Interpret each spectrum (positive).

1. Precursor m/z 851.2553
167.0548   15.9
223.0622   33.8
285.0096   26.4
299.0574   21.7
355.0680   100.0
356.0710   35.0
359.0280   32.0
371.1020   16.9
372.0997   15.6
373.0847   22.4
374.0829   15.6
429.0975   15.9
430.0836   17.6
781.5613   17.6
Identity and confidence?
Reads as siloxane background ion. Observed at 7.9 min.

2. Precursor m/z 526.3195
85.1060   10.0
97.1028   10.5
126.0228   38.5 C2H8NO3S+
135.1182   15.8
137.0940   16.1
139.1168   10.9
161.1332   10.9 C12H17+
165.0922   100.0 C10H13O2+
167.0809   10.5
184.0721   13.6 C9H12O4+•
313.2802   10.9
337.2733   18.0 C21H37O3+
383.3300   18.7 C27H43O+
471.2521   19.5
What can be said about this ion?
Ion formula probably C28H48NO6S+. Observed at 3.5 min.
Ranked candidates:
  CCC1C(O)C2C3CCC(C(C)CCC(=O)NCCS(=O)(=O)O)C3(C)CC(O)C2C2(C)CCC(O)CC12 as [M+H-H2O]+ (7%)
  Cc1c(C)c2c(c(C)c1O)CCC(C)(CCCC(C)CCCC(C)CCC(=O)NCCS(=O)(=O)O)O2 as [M+H]+ (in silico) (3%)
  not listed (90%)

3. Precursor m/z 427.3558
85.0289   7.1 C4H5O2+
95.0863   10.5 C7H11+
102.0525   8.0
112.9972   7.8
121.1034   11.5
149.0970   100.0 C10H13O+
150.0984   26.1
151.0712   15.2
165.0902   32.4 C10H13O2+
166.0972   13.8
169.0244   12.1
205.1208   17.6
313.2731   13.8
409.3533   6.6
What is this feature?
Ion formula probably C29H47O2+. Observed at 4.4 min.
Ranked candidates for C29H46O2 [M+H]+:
  CC(C)=CCCC(C)=CCCC(C)CCCC1(C)CCc2c(C)c(O)c(C)c(C)c2O1 (14%)
  CC(C)=CCCC(C)=CCCC(C)=CCCC1(C)CCC2=C(O1)C(C)=C(C)C(O)C2C (4%)
  CC(C)=CCCC(C)CCCC(C)=CCCC1(C)CCc2c(C)c(O)c(C)c(C)c2O1 (in silico) (3%)
  not listed (79%)

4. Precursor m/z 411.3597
81.0747   7.9
84.0822   7.3
85.0300   7.9
87.0422   8.1
93.0717   8.5
95.0821   7.9
106.1135   7.5
122.1062   7.1
148.0016   12.3
149.0965   100.0 C10H13O+
150.0992   11.1
151.0327   7.5
170.9929   7.9
394.2375   9.3
Which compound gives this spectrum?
Ion formula probably C27H48NaO+. Observed at 4.1 min.
Ranked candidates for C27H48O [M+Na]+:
  cholestanol, CC(C)CCCC(C)C1CCC2C3CCC4CC(O)CCC4(C)C3CCC12C (47%)
  not listed (53%)

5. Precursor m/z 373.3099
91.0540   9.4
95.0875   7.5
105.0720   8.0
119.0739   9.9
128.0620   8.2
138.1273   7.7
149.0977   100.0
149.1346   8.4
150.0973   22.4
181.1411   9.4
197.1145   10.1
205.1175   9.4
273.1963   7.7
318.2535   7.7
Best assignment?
Small ions: 138.1273 C9H16N+, 91.0540 C7H7+. Observed at 5.0 min.

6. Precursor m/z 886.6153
104.1063   13.9 C5H14NO+
184.0733   43.0 C5H15NO4P+
258.1085   3.9
311.2567   2.3
357.2788   4.2 C24H37O2+
415.2789   2.1
464.2829   5.2
476.3110   9.9
477.3223   3.2
494.3230   100.0 C24H49NO7P+
495.1662   2.4
495.3232   23.1 C28H48O5P+
496.3256   6.5
What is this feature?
Ion formula probably C48H89NO11P+. A better scan would help confirm this. Observed at 3.3 min.

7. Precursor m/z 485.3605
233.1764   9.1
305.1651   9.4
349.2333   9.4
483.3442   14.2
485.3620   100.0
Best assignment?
Ion formula probably C29H50NaO4+. Another ion of the same compound would help confirm this. Observed at 7.0 min.

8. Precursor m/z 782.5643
86.0952   3.1
125.0006   2.4
146.9823   20.1
184.0741   100.0 C5H15NO4P+
185.0771   9.5
264.2669   3.0
575.5002   3.3
597.4833   10.3 C32H70O7P+
598.4886   3.4
599.4992   3.0
721.4774   4.5
722.4825   3.5
780.5524   4.2
782.5636   4.0 precursor
Annotation?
Ion formula probably C44H81NO8P+. Likely class: Glycerophospholipids. Observed at 5.2 min.

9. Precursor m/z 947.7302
483.3422   2.5
484.3495   10.6 C29H49NaO4+•
485.3591   100.0 C29H50NaO4+
486.3629   36.9
487.3666   5.7
What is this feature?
Ion formula probably C58H100NaO8+. Another ion of the same compound would help confirm this. Observed at 5.5 min.

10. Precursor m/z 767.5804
145.1051   13.3
161.1340   10.5
215.1795   10.8 C16H23+
309.2580   46.3 C23H33+
310.2604   10.3
337.2554   16.3 C24H33O+
339.2684   17.2 C24H35O+
355.2628   56.5 C24H35O2+
356.2677   24.4
357.2782   100.0 C24H37O2+
358.2812   27.9
373.2744   54.2 C24H37O3+
374.2744   25.6
391.2830   21.5 C24H39O4+
What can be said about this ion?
[M+H]+ of C48H78O7; a weak lead is CC(CCC(=O)OC1CCC2(C)C(C1)CC(O)C1C2CCC2(C)C(C(C)CCC(=O)O)CCC12)C1CCC2C3C(O)CC4CC(O)CCC4(C)C3CCC12C or something close to it. Likely class: Steroids and steroid derivatives. Observed at 3.0 min.
Ranked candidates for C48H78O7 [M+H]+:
  CC(CCC(=O)OC1CCC2(C)C(CCC3C2CC(O)C2(C)C(C(C)CCC(=O)O)CCC32)C1)C1CCC2C3CCC4CC(O)CCC4(C)C3CC(O)C12C (10%)
  CC(CCC(=O)OC1CCC2(C)C(C1)CC(O)C1C2CCC2(C)C(C(C)CCC(=O)O)CCC12)C1CCC2C3C(O)CC4CC(O)CCC4(C)C3CCC12C (10%)
  CC(CCC(=O)O)C1CCC2C3C(O)CC4CC(OC(=O)CCC(C)C5CCC6C7CCC8CC(O)CCC8(C)C7CC(O)C56C)CCC4(C)C3CCC12C (4%)
  CC(CCC(=O)OC1CCC2(C)C(CCC3C2CC(O)C2(C)C(C(C)CCC(=O)O)CCC32)C1)C1CCC2C3C(O)CC4CC(O)CCC4(C)C3CCC12C (3%)
  not listed (73%)

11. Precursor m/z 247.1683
107.0611   20.4 C6H7N2+
108.0618   3.7
114.8917   3.0
124.0499   5.2
124.0871   100.0 C6H10N3+
125.0856   10.8
139.0797   3.6
148.0879   21.6 C8H10N3+
149.0910   4.0
158.0961   2.8
162.1080   3.0
165.1133   7.9 C8H13N4+
189.1125   4.8 C10H13N4+
190.0805   2.9
Best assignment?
Ion formula probably C12H19N6+. Observed at 8.0 min.

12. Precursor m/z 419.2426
95.0853   21.1 C7H11+
109.1019   12.5 C8H13+
123.1180   10.7 C9H15+
151.0779   12.0
159.1203   10.5
175.1490   11.1 C13H19+
177.0564   10.6
182.0597   20.4
195.1009   12.8 C11H15O3+
197.0817   100.0 C10H13O4+
198.0838   10.9
219.1009   14.8 C13H15O3+
231.1023   16.4 C14H15O3+
235.0970   15.7 C13H15O4+
What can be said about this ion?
Composition C24H35O6+; not identified further. A better scan would help confirm this. Observed at 4.1 min.

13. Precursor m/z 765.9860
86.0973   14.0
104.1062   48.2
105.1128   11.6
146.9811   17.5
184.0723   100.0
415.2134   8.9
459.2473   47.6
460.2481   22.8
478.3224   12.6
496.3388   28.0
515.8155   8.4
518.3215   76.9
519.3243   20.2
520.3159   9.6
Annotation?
Small ions: 105.1128 C3H13N4+, 104.1062 C5H14NO+, 86.0973 C5H12N+. Possible markers: 104.1062 (choline). Observed at 3.7 min.

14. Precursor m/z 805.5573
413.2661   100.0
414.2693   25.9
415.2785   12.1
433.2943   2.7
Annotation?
Ion formula probably C48H78NaO8+. Another ion of the same compound would help confirm this. Observed at 3.3 min.

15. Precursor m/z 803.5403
184.0734   2.7
355.2650   2.9
356.2694   2.4
373.2686   2.0
391.2888   2.5
411.2498   100.0 C24H36NaO4+
412.2533   48.6
413.2646   40.0 C24H38NaO4+
414.2677   11.8
415.2794   5.3 C24H40NaO4+
429.2611   5.2
430.2656   2.8
431.2791   3.5
437.1888   3.6
Which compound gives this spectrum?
Ion formula probably C48H76NaO8+. A better scan would help confirm this. Observed at 3.0 min.

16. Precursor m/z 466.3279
84.0807   7.5 C5H10N+
149.0963   22.8 C10H13O+
155.0101   12.0 C3H8O5P+
254.9923   6.5
294.3143   100.0 C20H40N+
295.3213   29.5
296.3175   13.3
312.3278   7.7 C20H42NO+
313.3277   11.4
317.1389   7.3
392.2876   10.3
393.2942   6.9
448.3211   9.9 C23H47NO5P+
464.3061   7.3
Which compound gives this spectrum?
A weak lead: LPE O-18:1, C23H48NO6P, [M+H]+. Observed at 4.5 min.

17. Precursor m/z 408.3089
105.0684   31.4
135.1165   36.7 C10H15+
161.1337   62.4 C12H17+
175.1485   76.2 C13H19+
187.1464   43.4
195.1393   29.3 C12H19O2+
201.1630   65.8 C15H21+
215.1791   53.1 C16H23+
229.1951   37.2 C17H25+
235.1684   28.6 C15H23O2+
243.2122   31.6 C18H27+
355.2641   57.7 C24H35O2+
357.2776   100.0
358.2775   30.2
What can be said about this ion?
Ion formula probably C24H42NO4+. Likely class: Steroids and steroid derivatives. Observed at 2.9 min.

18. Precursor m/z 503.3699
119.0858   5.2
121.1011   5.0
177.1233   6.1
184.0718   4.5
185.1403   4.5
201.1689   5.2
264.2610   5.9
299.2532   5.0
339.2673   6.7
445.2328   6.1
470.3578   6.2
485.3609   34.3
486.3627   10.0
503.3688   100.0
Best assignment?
Precursor loses H2O to 485.3609. Small ions: 121.1011 C9H13+, 119.0858 C9H11+. Observed at 3.4 min.

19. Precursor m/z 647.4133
111.1148   3.7
113.0227   12.8 C5H5O3+
131.0334   4.4 C5H7O4+
137.0979   6.6
141.0166   4.6
149.0948   4.1
159.0265   5.5
162.1346   4.4
165.0917   100.0 C10H13O2+
166.0963   16.4
184.0802   3.8
184.8855   3.7
264.2673   5.0
429.3640   7.6
What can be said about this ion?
Ion formula probably C37H59O9+. A better scan would help confirm this. Observed at 5.3 min.

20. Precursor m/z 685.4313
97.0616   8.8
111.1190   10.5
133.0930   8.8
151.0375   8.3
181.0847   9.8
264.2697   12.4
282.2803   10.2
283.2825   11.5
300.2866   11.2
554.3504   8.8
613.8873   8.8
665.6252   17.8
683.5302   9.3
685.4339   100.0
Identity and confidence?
Ion formula probably C42H63NaO4P+. Another ion of the same compound would help confirm this. Observed at 6.8 min.

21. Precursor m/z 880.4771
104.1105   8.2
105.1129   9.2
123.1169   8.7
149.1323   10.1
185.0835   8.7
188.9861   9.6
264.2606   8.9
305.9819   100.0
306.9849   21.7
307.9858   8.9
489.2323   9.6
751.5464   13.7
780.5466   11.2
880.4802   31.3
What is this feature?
Small ions: 149.1323 C11H17+, 123.1169 C9H15+, 105.1129 C3H13N4+. Observed at 6.4 min.

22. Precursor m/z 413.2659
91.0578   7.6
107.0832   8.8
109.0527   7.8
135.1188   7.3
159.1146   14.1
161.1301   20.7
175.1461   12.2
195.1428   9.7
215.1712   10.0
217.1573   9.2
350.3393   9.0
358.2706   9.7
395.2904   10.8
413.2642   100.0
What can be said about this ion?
Ion formula probably C24H38NaO4+. Observed at 2.9 min.

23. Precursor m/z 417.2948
106.0497   33.3 C3H8NO3+
111.1172   14.3 C8H15+
116.0329   21.5
145.0611   100.0 C5H9N2O3+
146.0644   16.3
157.1005   18.8 C12H13+
159.1172   14.3 C12H15+
163.0727   16.1
185.1311   16.1
237.1584   17.2
237.2206   52.1 C16H29O+
238.2186   20.4
266.2506   16.7
415.2478   14.5
What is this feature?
Ion formula probably C21H41N2O6+. A better scan would help confirm this. Observed at 3.4 min.

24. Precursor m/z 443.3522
95.0469   11.8
109.1047   12.2
119.0500   10.2 C8H7O+
123.0442   15.6 C7H7O2+
136.0775   15.8
149.0966   19.1 C10H13O+
165.0529   11.2
165.0918   100.0 C10H13O2+
173.1060   9.1
182.0835   19.1
189.1612   9.5
191.1052   8.9
205.1218   9.3 C13H17O2+
441.4016   11.6
Which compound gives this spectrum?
Ion formula probably C29H47O3+. Likely class: Prenol lipids. Observed at 4.6 min.
Ranked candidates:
  13'-carboxy-alpha-tocopherol, Cc1c(C)c2c(c(C)c1O)CCC(C)(CCCC(C)CCCC(C)CCCC(C)C(=O)O)O2 as [M+H-H2O]+ (8%)
  CC(C)=CCCC(C)=CCCC(C)=CCCC(C)(O)CCc1c(C)c(O)c(C)c(C)c1O as [M+H]+ (5%)
  not listed (87%)

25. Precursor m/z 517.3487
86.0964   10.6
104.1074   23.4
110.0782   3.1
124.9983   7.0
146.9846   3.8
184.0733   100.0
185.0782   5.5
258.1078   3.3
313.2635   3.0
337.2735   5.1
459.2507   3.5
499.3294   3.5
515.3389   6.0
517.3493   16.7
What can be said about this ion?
Small ions: 104.1074 C5H14NO+, 86.0964 C5H12N+. Possible markers: 104.1074 (choline). Observed at 3.5 min.

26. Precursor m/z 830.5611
134.1034   10.1
146.9826   58.4 C2H5NaO4P+
184.0737   100.0
282.2790   9.7 C18H36NO+
625.5146   11.9
626.5110   10.3
645.4822   30.8
646.4811   13.7
647.4951   20.7
769.4791   13.7
771.4985   18.9 C43H73NaO8P+
772.5052   13.9 C43H74NaO8P+•
828.5480   12.1
830.5626   12.6 precursor
Which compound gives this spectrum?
Ion formula probably C46H82NNaO8P+. Likely class: Glycerophospholipids. A better scan would help confirm this. Observed at 6.3 min.

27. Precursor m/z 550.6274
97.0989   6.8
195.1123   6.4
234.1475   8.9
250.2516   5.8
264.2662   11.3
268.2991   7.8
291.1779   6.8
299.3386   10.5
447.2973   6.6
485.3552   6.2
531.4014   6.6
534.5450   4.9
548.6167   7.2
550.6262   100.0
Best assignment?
Composition C38H80N+; not identified further. Observed at 7.8 min.

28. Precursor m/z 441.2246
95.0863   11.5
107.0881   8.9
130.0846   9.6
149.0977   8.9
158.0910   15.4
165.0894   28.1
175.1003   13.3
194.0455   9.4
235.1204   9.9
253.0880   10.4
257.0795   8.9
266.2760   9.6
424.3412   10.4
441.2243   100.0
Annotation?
Ion formula probably C24H34NaO6+. A better scan would help confirm this. Observed at 4.1 min.

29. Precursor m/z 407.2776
107.0849   38.7 C8H11+
131.0851   37.4 C10H11+
133.0997   47.2
145.1033   59.0
147.1154   45.9
159.1168   43.8 C12H15+
161.1344   36.2
201.1627   37.7 C15H21+
213.1659   38.7
215.1797   41.0 C16H23+
335.2367   48.7 C24H31O+
353.2472   100.0 C24H33O2+
355.2615   77.4
371.2552   37.4
What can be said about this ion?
Ion C24H39O5+, likely [M+H]+ of C24H38O5; structure open. Likely class: Steroids and steroid derivatives. Observed at 2.8 min.
Ranked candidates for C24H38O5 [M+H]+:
  3-Dehydrocholic acid, CC(CCC(=O)O)C1CCC2C3C(O)CC4CC(=O)CCC4(C)C3CC(O)C12C (18%)
  6alpha,7alpha-Dihydroxy-3-oxo-5beta-cholan-24-oic Acid, CC(CCC(=O)O)C1CCC2C3C(O)C(O)C4CC(=O)CCC4(C)C3CCC12C (8%)
  CC(CCC(=O)O)C1CCC2C3C(O)CC4CC(O)CCC4(C)C3C(=O)CC12C (4%)
  CC(CCC(=O)O)C1CC(=O)C2C3CCC4CC(O)CCC4(C)C3CC(O)C12C (3%)
  not listed (67%)

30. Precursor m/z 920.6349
104.1074   44.5 C5H14NO+
105.1100   4.6
146.9832   3.9
485.3530   3.9
487.1821   3.7
487.2784   41.5
488.2784   8.4
498.2766   3.4
501.3676   5.0
524.3831   3.7
546.3522   100.0
547.3528   35.9
548.3609   6.7 C31H50NO7+
698.8439   4.5
Identity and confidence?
Ion formula probably C52H91NO10P+. A better scan would help confirm this. Observed at 4.4 min.

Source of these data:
Organism: Mus musculus
Acquired on: impact
Material: feces
Genotype: ApoE knockout
Study: ApoE-Knockout Mice Hypoxia Antibiotics
Repository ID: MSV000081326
